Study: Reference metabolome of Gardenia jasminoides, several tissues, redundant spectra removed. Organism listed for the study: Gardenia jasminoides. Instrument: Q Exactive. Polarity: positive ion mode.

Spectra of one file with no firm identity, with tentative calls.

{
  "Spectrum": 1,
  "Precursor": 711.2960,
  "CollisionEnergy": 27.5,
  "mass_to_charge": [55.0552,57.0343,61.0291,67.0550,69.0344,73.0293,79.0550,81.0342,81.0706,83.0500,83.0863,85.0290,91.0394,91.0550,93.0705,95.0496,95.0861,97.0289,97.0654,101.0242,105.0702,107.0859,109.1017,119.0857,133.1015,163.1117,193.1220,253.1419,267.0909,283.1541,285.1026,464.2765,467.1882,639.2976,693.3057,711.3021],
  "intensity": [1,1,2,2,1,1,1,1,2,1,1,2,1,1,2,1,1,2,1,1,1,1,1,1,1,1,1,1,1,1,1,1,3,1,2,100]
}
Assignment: By mass alone: 163.1117 C11H15O+, 133.1015 C10H13+, 119.0857 C9H11+, 109.1017 C8H13+, 107.0859 C8H11+, 105.0702 C8H9+, 97.0654 C6H9O+, 97.0289 C5H5O2+, 95.0861 C7H11+, 95.0496 C6H7O+, 93.0705 C7H9+, 91.0394 C3H7O3+, 85.0290 C4H5O2+. Formula: undetermined. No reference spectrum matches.

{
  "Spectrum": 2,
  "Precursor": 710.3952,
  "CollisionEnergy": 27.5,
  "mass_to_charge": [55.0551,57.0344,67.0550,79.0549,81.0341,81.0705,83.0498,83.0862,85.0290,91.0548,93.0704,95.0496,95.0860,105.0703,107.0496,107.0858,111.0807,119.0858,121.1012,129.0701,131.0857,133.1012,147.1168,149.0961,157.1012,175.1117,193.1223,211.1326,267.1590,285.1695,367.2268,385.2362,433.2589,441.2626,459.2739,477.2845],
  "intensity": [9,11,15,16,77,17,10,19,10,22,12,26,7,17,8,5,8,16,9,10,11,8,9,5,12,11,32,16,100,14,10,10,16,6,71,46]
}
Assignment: By mass alone: 157.1012 C12H13+, 149.0961 C10H13O+, 147.1168 C11H15+, 133.1012 C10H13+, 131.0857 C10H11+, 129.0701 C10H9+, 121.1012 C9H13+, 119.0858 C9H11+, 111.0807 C7H11O+, 107.0496 C7H7O+, 105.0703 C8H9+, 95.0860 C7H11+, 95.0496 C6H7O+, 93.0704 C7H9+, 91.0548 C7H7+, 85.0290 C4H5O2+, 83.0862 C6H11+, 83.0498 C5H7O+, 81.0705 C6H9+, 81.0341 C5H5O+, 79.0549 C6H7+. Commonly read as 91.0548 (benzyl or tropylium), though other structures fit. Formula: undetermined. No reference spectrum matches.

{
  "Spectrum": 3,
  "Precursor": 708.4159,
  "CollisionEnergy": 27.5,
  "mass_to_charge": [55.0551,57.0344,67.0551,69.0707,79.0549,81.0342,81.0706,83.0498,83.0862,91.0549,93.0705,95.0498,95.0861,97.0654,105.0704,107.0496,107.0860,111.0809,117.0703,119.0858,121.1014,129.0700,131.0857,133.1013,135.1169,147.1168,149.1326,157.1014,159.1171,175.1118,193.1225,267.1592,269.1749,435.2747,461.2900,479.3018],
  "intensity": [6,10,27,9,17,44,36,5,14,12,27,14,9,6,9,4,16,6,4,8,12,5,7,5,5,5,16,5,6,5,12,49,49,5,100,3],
  "label": ["C4H7+","C3H5O+","C5H7+","C5H9+","C6H7+","C5H5O+","C6H9+","C5H7O+","C6H11+","C7H7+","C7H9+","C6H7O+","C7H11+","C6H9O+","C8H9+","","C8H11+","C7H11O+","C9H9+","C9H11+","C9H13+","C10H9+","C10H11+","C10H13+","C10H15+","C11H15+","C11H17+","C12H13+","C12H15+","C12H15O+","C12H17O2+","C15H23O4+","C15H25O4+","","",""]
}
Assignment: Ion formula probably C34H62NO14+. Confidence 0.77.

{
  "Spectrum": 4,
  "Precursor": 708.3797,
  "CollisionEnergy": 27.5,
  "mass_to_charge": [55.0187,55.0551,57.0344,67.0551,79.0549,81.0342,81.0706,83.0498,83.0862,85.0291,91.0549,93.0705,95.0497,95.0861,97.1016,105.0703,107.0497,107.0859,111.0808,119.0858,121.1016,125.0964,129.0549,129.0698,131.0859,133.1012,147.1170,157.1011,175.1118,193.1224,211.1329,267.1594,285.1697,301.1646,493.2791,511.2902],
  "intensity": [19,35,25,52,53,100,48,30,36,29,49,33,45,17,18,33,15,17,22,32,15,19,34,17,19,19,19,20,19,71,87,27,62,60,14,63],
  "label": ["C3H3O+","C4H7+","C3H5O+","C5H7+","C6H7+","C5H5O+","C6H9+","C5H7O+","C6H11+","C4H5O2+","C7H7+","C7H9+","C6H7O+","C7H11+","C7H13+","C8H9+","C7H7O+","C8H11+","C7H11O+","C9H11+","C9H13+","C8H13O+","C6H9O3+","C10H9+","C10H11+","C10H13+","C11H15+","C12H13+","C12H15O+","C12H17O2+","C12H19O3+","C15H23O4+","C15H25O5+","C15H25O6+","","C27H43O9+"]
}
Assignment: Likely formula C33H54O15 ([M+NH4]+, ion C33H58NO15+). Confidence 0.88.

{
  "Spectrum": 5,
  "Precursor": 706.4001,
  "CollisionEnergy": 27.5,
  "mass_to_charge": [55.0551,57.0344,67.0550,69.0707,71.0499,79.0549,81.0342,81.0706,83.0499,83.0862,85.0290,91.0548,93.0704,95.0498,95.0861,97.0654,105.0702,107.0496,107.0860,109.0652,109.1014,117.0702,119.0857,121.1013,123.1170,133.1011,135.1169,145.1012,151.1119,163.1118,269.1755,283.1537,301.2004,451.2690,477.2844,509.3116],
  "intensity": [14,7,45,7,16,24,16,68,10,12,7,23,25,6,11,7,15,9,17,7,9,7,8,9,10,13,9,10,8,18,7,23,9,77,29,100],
  "label": ["C4H7+","C3H5O+","C5H7+","C5H9+","C4H7O+","C6H7+","C5H5O+","C6H9+","C5H7O+","C6H11+","C4H5O2+","C7H7+","C7H9+","C6H7O+","C7H11+","C6H9O+","C8H9+","C7H7O+","C8H11+","C7H9O+","C8H13+","C9H9+","C9H11+","C9H13+","C9H15+","C10H13+","C10H15+","C11H13+","C10H15O+","C11H15O+","C15H25O4+","C15H23O5+","","C25H39O7+","","C28H45O8+"]
}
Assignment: A weak lead: MGDG 25:4;O4, C34H56O14, [M+NH4]+. Confidence 0.75.

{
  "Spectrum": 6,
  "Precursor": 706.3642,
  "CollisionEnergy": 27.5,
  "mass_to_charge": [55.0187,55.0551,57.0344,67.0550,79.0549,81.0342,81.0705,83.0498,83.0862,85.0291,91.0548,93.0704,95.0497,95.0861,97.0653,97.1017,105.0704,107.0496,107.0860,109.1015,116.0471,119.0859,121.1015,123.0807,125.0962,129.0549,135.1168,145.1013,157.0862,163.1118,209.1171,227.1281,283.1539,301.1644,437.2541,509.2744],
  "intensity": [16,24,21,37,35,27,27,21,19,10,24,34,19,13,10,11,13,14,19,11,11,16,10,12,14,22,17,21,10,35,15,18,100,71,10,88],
  "label": ["C3H3O+","C4H7+","C3H5O+","C5H7+","C6H7+","C5H5O+","C6H9+","C5H7O+","C6H11+","C4H5O2+","C7H7+","C7H9+","C6H7O+","C7H11+","C6H9O+","C7H13+","C8H9+","C7H7O+","C8H11+","C8H13+","","C9H11+","C9H13+","C8H11O+","C8H13O+","C6H9O3+","C10H15+","C11H13+","C8H13O3+","C11H15O+","C12H17O3+","C12H19O4+","C15H23O5+","C15H25O6+","C24H37O7+","C27H41O9+"]
}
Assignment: A weak lead: MGDG 24:5;O5, C33H52O15, [M+NH4]+. Confidence 0.51.

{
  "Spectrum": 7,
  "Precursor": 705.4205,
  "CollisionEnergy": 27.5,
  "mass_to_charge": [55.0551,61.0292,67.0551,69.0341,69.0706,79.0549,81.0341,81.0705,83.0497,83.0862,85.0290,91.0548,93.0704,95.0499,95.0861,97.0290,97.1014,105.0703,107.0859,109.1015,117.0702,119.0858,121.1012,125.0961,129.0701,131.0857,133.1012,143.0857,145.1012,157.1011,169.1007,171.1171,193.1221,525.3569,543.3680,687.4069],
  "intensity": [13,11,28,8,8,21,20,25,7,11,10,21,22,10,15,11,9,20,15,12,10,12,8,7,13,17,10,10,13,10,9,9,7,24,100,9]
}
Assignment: Losses from the precursor: C6H10O5 to 543.3680, C6H12O6 to 525.3569. Ranked ion formulas (unconfirmed): C39H61O11+ (75% of fragment height). Top candidate: [M+H]+ of C39H60O11. If C39H61O11+: assigned ions: 543.3680 C33H51O6+, 193.1221 C12H17O2+, 171.1171 C13H15+, 169.1007 C13H13+, 157.1011 C12H13+, 145.1012 C11H13+, 143.0857 C11H11+, 133.1012 C10H13+, 131.0857 C10H11+, 129.0701 C10H9+, 125.0961 C8H13O+, 121.1012 C9H13+, 119.0858 C9H11+, 117.0702 C9H9+, 109.1015 C8H13+, 107.0859 C8H11+, 105.0703 C8H9+, 97.1014 C7H13+, 97.0290 C5H5O2+, 95.0861 C7H11+, 95.0499 C6H7O+, 93.0704 C7H9+, 91.0548 C7H7+, 85.0290 C4H5O2+, 83.0862 C6H11+, 83.0497 C5H7O+, 81.0705 C6H9+, 81.0341 C5H5O+, 79.0549 C6H7+, 69.0706 C5H9+, 69.0341 C4H5O+, 67.0551 C5H7+, 61.0292 C2H5O2+, 55.0551 C4H7+. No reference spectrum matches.

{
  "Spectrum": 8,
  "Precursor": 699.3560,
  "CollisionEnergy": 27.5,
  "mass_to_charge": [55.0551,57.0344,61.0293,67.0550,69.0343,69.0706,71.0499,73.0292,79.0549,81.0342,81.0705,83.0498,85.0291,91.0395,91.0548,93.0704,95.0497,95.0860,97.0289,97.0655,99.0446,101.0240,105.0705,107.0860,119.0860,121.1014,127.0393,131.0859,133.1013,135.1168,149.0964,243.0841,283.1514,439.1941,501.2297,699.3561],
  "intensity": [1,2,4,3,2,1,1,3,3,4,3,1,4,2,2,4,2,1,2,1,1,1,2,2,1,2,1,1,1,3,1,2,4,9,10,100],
  "label": ["C4H7+","C3H5O+","C2H5O2+","C5H7+","C4H5O+","C5H9+","C4H7O+","C3H5O2+","C6H7+","C5H5O+","C6H9+","C5H7O+","C4H5O2+","C3H7O3+","C7H7+","C7H9+","C6H7O+","C7H11+","C5H5O2+","C6H9O+","C5H7O2+","C4H5O3+","C8H9+","C8H11+","C9H11+","C9H13+","C6H7O3+","C10H11+","C10H13+","C10H15+","C10H13O+","C9H16NaO6+","C13H24NaO5+","C20H32NaO9+","","C33H56NaO14+ precursor"]
}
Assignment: Ion formula probably C33H56NaO14+. Confidence 0.77.

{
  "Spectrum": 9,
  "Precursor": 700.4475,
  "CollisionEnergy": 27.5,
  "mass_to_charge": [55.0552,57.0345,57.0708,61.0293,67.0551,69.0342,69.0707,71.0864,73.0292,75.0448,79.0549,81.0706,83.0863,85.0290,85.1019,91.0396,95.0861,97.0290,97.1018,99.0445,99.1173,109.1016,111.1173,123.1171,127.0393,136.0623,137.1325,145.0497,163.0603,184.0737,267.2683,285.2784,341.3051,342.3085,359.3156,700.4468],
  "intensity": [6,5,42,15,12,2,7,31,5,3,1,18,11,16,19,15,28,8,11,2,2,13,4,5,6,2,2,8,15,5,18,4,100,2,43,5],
  "label": ["C4H7+","C3H5O+","C4H9+","C2H5O2+","C5H7+","","C5H9+","C5H11+","C3H5O2+","","","C6H9+","C6H11+","C4H5O2+","C6H13+","C3H7O3+","C7H11+","C5H5O2+","C7H13+","","","C8H13+","C8H15+","C9H15+","C6H7O3+","","","C6H9O4+","C6H11O5+","","C18H35O+","","C21H41O3+","","C21H43O4+","C33H66NO14+ precursor"]
}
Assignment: Ion formula probably C33H66NO14+.

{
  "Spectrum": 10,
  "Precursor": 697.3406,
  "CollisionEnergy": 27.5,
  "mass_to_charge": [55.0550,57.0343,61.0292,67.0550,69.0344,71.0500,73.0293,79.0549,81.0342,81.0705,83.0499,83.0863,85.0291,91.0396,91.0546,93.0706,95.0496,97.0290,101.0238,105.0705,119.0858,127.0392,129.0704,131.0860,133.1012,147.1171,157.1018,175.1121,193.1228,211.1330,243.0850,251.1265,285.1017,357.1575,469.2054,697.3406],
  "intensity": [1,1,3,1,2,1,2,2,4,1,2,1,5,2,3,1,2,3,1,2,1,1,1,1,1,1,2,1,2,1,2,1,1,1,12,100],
  "label": ["C4H7+","C3H5O+","C2H5O2+","C5H7+","C4H5O+","C4H7O+","C3H5O2+","C6H7+","C5H5O+","C6H9+","C5H7O+","C6H11+","C4H5O2+","C3H7O3+","C7H7+","C7H9+","C6H7O+","C5H5O2+","C4H5O3+","C8H9+","C9H11+","C6H7O3+","C10H9+","C10H11+","C10H13+","C11H15+","C12H13+","C12H15O+","C12H17O2+","C12H19O3+","C9H16NaO6+","C12H20NaO4+","","","C21H34NaO10+","C33H54NaO14+ precursor"]
}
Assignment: A weak lead: MGDG 24:4;O4, C33H54O14, [M+Na]+. Confidence 0.52.

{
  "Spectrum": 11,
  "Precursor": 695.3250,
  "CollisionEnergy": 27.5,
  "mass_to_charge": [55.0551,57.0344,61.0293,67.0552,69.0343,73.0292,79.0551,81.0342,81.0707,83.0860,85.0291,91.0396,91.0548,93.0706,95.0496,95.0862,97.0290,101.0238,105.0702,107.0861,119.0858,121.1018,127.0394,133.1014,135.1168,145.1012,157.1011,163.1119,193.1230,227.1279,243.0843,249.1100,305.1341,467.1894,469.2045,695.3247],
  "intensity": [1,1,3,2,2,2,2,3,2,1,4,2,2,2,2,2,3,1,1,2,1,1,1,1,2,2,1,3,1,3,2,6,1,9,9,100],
  "label": ["C4H7+","C3H5O+","C2H5O2+","C5H7+","C4H5O+","C3H5O2+","C6H7+","C5H5O+","C6H9+","C6H11+","C4H5O2+","C3H7O3+","C7H7+","C7H9+","C6H7O+","C7H11+","C5H5O2+","C4H5O3+","C8H9+","C8H11+","C9H11+","C9H13+","C6H7O3+","C10H13+","C10H15+","C11H13+","C12H13+","C11H15O+","C12H17O2+","C12H19O4+","C9H16NaO6+","C12H18NaO4+","C24H17+","C21H32NaO10+","C21H34NaO10+","C33H52NaO14+ precursor"]
}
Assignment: Ion formula probably C33H52NaO14+. Confidence 0.56.

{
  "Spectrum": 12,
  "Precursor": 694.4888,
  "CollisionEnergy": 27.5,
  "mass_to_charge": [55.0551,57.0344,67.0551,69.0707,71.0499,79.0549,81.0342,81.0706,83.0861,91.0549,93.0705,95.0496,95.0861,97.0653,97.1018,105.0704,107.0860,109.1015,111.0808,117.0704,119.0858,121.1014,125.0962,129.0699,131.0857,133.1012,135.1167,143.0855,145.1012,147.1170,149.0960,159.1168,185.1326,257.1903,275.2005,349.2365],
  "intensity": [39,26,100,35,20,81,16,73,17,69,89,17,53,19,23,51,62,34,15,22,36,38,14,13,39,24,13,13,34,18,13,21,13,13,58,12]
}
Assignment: By mass alone: 159.1168 C12H15+, 149.0960 C10H13O+, 147.1170 C11H15+, 145.1012 C11H13+, 143.0855 C11H11+, 135.1167 C10H15+, 133.1012 C10H13+, 131.0857 C10H11+, 129.0699 C10H9+, 125.0962 C8H13O+, 121.1014 C9H13+, 119.0858 C9H11+, 117.0704 C9H9+, 111.0808 C7H11O+, 109.1015 C8H13+, 107.0860 C8H11+, 105.0704 C8H9+, 97.1018 C7H13+, 97.0653 C6H9O+, 95.0861 C7H11+, 95.0496 C6H7O+, 93.0705 C7H9+, 91.0549 C7H7+, 83.0861 C6H11+. Commonly read as 91.0549 (benzyl or tropylium), though other structures fit. Formula: undetermined. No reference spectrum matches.

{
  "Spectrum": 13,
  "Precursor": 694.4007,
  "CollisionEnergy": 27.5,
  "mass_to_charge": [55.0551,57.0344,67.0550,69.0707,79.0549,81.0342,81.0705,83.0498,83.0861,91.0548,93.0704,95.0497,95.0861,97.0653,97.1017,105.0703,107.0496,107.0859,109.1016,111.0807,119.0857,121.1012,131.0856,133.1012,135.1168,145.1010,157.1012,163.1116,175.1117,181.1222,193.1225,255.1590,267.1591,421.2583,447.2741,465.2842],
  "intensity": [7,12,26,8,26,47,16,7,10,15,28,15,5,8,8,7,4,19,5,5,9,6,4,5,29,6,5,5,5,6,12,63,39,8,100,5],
  "label": ["C4H7+","C3H5O+","C5H7+","C5H9+","C6H7+","C5H5O+","C6H9+","C5H7O+","C6H11+","C7H7+","C7H9+","C6H7O+","C7H11+","C6H9O+","C7H13+","C8H9+","C7H7O+","C8H11+","C8H13+","C7H11O+","C9H11+","C9H13+","C10H11+","C10H13+","C10H15+","C11H13+","C12H13+","C11H15O+","C12H15O+","C11H17O2+","C12H17O2+","C14H23O4+","C15H23O4+","","",""]
}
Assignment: Likely formula C33H56O14 ([M+NH4]+, ion C33H60NO14+). Confidence 0.95.

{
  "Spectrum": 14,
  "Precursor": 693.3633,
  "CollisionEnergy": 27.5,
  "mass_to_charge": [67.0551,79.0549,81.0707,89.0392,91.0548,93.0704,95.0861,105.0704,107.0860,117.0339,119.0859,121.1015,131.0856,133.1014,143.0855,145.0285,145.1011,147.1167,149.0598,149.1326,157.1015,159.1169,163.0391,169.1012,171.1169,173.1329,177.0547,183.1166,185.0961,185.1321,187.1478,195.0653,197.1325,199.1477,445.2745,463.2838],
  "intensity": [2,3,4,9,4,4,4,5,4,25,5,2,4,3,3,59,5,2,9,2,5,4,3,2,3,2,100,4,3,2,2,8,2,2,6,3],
  "label": ["","","","C7H5+","C7H7+","","","C8H9+","","C8H5O+","C9H11+","","","","","C9H5O2+","C11H13+","","C9H9O2+","","C12H13+","","","","","","C10H9O3+","C14H15+","","","","C10H11O4+","","","C30H37O3+",""]
}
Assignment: Likely formula C40H52O10 ([M+H]+, ion C40H53O10+). Confidence 0.72.

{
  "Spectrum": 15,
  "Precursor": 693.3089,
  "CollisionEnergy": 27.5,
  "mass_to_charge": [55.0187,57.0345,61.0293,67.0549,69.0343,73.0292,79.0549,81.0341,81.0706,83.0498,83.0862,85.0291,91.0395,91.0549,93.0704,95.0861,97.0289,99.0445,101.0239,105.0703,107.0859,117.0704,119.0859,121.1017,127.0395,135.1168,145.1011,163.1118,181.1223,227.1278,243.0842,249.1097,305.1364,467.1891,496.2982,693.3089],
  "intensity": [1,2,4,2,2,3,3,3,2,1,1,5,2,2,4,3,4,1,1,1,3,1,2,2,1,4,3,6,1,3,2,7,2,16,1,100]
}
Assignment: By mass alone: 163.1118 C11H15O+, 145.1011 C11H13+, 135.1168 C10H15+, 127.0395 C6H7O3+, 121.1017 C9H13+, 119.0859 C9H11+, 117.0704 C9H9+, 107.0859 C8H11+, 105.0703 C8H9+, 101.0239 C4H5O3+, 99.0445 C5H7O2+, 97.0289 C5H5O2+, 95.0861 C7H11+, 93.0704 C7H9+, 91.0549 C7H7+, 91.0395 C3H7O3+, 85.0291 C4H5O2+, 83.0862 C6H11+, 83.0498 C5H7O+, 81.0341 C5H5O+, 79.0549 C6H7+. Ranked ion formulas (unconfirmed): C33H50NaO14+ (83% of fragment height). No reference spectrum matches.
